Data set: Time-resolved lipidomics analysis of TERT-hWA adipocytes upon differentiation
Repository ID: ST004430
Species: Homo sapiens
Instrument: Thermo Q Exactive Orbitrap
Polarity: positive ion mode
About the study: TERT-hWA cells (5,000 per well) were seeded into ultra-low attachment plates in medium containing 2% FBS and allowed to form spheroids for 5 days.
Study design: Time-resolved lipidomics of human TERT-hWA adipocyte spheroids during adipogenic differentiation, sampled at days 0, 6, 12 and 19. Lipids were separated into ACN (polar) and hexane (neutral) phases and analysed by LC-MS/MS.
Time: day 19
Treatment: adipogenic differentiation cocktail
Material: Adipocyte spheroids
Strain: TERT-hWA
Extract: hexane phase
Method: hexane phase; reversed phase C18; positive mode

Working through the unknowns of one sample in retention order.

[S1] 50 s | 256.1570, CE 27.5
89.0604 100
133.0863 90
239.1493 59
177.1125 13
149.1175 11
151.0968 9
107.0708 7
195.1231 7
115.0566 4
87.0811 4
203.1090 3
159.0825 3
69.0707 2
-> By mass alone: 149.1175 C7H17O3+, 107.0708 C4H11O3+, 89.0604 C4H9O2+. Commonly read as 89.0604 (polyethylene glycol unit), though other structures fit. The spectrum may be mixed.

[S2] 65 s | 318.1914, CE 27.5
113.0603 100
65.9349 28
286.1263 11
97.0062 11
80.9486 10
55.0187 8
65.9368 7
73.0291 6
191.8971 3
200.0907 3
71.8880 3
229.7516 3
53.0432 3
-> Ion C15H28NO6+, likely [M+NH4]+ of C15H24O6; structure open. This scan alone may not settle the call. The spectrum may be mixed.
Peak formulas, by exact mass: m/z 113.0603 C6H9O2+; m/z 73.0291 C3H5O2+; m/z 55.0187 C3H3O+
Ranked candidates for C15H24O6 [M+NH4]+: 2-[2-(2-prop-2-enoyloxypropoxy)propoxy]propyl prop-2-enoate, C=CC(=O)OCC(C)OCC(C)OCC(C)OC(=O)C=C: 0.36; C=CC(=O)OCC(C)OCC(C)OC(C)COC(=O)C=C: 0.12; C=CC(=O)OC(C)COCC(C)OCC(C)OC(=O)C=C: 0.08; C=CC(=O)OCC(C)OC(C)COCC(C)OC(=O)C=C: 0.03; 3-[3-(3-prop-2-enoyloxypropoxy)propoxy]propyl prop-2-enoate, C=CC(=O)OCCCOCCCOCCCOC(=O)C=C: 0.03; not listed: 0.38

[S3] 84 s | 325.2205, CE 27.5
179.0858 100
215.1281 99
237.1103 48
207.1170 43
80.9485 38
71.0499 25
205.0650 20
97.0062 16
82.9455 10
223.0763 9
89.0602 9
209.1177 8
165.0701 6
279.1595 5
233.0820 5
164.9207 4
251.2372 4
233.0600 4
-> By mass alone: 89.0602 C4H9O2+, 71.0499 C4H7O+. The spectrum may be mixed.
